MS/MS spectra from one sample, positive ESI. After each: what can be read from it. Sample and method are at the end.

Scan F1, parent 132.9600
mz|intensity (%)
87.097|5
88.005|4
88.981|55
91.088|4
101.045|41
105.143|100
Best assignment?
Reads as inorganic or metal-containing ion. A better scan would help confirm this. Eluted at 666 s.

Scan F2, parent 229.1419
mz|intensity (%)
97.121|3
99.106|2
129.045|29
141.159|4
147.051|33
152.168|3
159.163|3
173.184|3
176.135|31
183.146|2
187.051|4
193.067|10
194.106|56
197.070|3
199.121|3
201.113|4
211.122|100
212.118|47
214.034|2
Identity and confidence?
Ion formula probably C12H21O4+. A better scan would help confirm this. Much of the strong signal is not assigned to this ion. Eluted at 665 s.

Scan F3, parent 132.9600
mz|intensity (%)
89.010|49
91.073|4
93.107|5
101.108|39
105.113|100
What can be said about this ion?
Reads as inorganic or metal-containing ion. A better scan would help confirm this. Eluted at 663 s.

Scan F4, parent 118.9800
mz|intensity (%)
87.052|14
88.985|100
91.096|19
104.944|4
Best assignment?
Reads as inorganic or metal-containing ion. A better scan would help confirm this. Eluted at 655 s.

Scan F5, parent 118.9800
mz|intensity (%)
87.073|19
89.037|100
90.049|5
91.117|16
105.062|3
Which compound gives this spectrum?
Reads as inorganic or metal-containing ion. A better scan would help confirm this. Eluted at 654 s.

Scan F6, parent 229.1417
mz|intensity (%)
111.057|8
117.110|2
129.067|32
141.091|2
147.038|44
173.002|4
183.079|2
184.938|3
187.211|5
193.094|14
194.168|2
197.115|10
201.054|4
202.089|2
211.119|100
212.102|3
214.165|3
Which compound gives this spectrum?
Ion formula probably C12H21O4+. A better scan would help confirm this. Much of the strong signal is not assigned to this ion. Eluted at 656 s.

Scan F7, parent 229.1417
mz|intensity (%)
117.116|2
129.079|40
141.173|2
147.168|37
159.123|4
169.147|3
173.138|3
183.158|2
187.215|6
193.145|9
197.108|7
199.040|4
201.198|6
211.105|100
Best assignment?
Ion formula probably C12H21O4+. A better scan would help confirm this. Much of the strong signal is not assigned to this ion. Eluted at 657 s.

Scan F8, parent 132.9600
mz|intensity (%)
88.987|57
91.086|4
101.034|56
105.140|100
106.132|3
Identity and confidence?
Reads as inorganic or metal-containing ion. A better scan would help confirm this. Eluted at 667 s.

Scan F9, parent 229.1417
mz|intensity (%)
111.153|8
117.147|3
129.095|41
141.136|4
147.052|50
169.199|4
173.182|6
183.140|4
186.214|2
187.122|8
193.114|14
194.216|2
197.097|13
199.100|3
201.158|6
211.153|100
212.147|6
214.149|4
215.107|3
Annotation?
Ion formula probably C12H21O4+. A better scan would help confirm this. Much of the strong signal is not assigned to this ion. Eluted at 653 s.

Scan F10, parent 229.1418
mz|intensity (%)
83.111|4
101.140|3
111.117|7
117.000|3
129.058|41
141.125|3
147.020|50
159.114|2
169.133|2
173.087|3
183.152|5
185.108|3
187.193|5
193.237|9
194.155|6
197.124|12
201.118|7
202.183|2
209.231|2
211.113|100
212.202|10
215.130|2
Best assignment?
Ion formula probably C12H21O4+. A better scan would help confirm this. Much of the strong signal is not assigned to this ion. Eluted at 660 s.

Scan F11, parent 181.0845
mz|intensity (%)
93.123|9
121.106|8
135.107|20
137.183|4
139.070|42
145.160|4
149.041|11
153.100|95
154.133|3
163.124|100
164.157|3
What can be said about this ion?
Ion formula probably C10H13O3+. A better scan would help confirm this. Much of the strong signal is not assigned to this ion. Eluted at 668 s.

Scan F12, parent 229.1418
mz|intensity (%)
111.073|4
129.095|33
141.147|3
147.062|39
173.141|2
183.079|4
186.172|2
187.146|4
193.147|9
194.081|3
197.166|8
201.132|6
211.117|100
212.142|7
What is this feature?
Ion formula probably C12H21O4+. A better scan would help confirm this. Much of the strong signal is not assigned to this ion. Eluted at 659 s.

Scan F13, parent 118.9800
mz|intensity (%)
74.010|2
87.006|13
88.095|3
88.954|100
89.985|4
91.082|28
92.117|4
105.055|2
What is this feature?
Reads as inorganic or metal-containing ion. A better scan would help confirm this. Eluted at 653 s.

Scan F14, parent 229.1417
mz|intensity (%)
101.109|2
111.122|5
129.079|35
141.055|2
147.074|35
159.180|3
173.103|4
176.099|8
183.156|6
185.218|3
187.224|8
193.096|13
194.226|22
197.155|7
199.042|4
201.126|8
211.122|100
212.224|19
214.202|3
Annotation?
Ion formula probably C12H21O4+. A better scan would help confirm this. Much of the strong signal is not assigned to this ion. Eluted at 663 s.

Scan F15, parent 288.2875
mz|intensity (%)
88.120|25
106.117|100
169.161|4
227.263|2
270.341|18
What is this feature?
Ion formula probably C17H38NO2+. A better scan would help confirm this. Much of the strong signal is not assigned to this ion. Eluted at 658 s.

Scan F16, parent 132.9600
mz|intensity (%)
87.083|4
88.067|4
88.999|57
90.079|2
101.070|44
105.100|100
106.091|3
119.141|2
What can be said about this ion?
Reads as inorganic or metal-containing ion. A better scan would help confirm this. Eluted at 663 s.

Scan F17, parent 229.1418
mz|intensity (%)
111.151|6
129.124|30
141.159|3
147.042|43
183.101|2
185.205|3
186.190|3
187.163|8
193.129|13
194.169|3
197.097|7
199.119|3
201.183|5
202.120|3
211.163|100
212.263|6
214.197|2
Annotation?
Ion formula probably C12H21O4+. A better scan would help confirm this. Much of the strong signal is not assigned to this ion. Eluted at 658 s.

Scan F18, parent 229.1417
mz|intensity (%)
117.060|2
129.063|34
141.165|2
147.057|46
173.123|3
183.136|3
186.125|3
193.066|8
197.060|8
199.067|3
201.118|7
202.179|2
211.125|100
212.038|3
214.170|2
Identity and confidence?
Ion formula probably C12H21O4+. A better scan would help confirm this. Much of the strong signal is not assigned to this ion. Eluted at 655 s.

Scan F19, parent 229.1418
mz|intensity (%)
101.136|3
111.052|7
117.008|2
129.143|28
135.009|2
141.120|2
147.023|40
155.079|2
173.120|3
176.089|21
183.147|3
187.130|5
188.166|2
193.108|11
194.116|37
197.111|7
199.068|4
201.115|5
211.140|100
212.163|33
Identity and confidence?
Ion formula probably C12H21O4+. A better scan would help confirm this. Much of the strong signal is not assigned to this ion. Eluted at 664 s.

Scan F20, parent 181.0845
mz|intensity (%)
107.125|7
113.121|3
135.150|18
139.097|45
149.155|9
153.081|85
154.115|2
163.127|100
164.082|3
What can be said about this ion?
Ion formula probably C10H13O3+. A better scan would help confirm this. Much of the strong signal is not assigned to this ion. Eluted at 668 s.

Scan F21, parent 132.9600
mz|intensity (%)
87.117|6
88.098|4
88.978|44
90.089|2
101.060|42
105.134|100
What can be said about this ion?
Reads as inorganic or metal-containing ion. A better scan would help confirm this. Eluted at 659 s.

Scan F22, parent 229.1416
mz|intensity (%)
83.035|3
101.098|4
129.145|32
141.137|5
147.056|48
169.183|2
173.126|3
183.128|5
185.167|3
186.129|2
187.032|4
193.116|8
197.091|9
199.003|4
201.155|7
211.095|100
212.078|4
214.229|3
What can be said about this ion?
Ion formula probably C12H21O4+. A better scan would help confirm this. Much of the strong signal is not assigned to this ion. Eluted at 654 s.

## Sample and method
Organism or sample type: Homo sapiens
Mass spectrometer: LTQ Orbitrap Velos (Thermo Scientific)
Material: maternal plasma
Study: MetaboLights MTBLS146 - GNPS Pregnancy-Induced Metabolic Phenotype Variations in Maternal Plasma
Tags: Homo sapiens
